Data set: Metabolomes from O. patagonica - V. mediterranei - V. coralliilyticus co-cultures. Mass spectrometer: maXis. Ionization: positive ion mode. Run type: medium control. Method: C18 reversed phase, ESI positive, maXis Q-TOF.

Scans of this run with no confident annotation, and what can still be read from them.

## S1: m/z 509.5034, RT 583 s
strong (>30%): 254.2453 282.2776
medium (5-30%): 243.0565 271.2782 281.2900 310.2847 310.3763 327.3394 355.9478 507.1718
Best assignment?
The ion is C32H65N2O2+. This scan alone may not settle the call.

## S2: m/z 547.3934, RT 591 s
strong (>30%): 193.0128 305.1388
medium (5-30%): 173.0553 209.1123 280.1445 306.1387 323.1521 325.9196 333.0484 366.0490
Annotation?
Ion formula probably C28H55N2O8+. This scan alone may not settle the call. Much of the strong signal is not assigned to this ion.

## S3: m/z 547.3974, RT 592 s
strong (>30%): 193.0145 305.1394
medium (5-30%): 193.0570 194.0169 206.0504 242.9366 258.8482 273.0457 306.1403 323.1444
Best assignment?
C33H55O6+; most likely C33H54O6 as [M+H]+. No structure assigned. This scan alone may not settle the call.
Annotated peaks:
- 193.0145: C9H5O5+
- 305.1394: C17H21O5+
Structure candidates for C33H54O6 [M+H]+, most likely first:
- trioctyl benzene-1,2,4-tricarboxylate, CCCCCCCCOC(=O)c1ccc(C(=O)OCCCCCCCC)c(C(=O)OCCCCCCCC)c1: 0.30
- Tris(2-ethylhexyl)trimellitate, CCCCC(CC)COC(=O)c1ccc(C(=O)OCC(CC)CCCC)c(C(=O)OCC(CC)CCCC)c1: 0.15
- other: 0.55
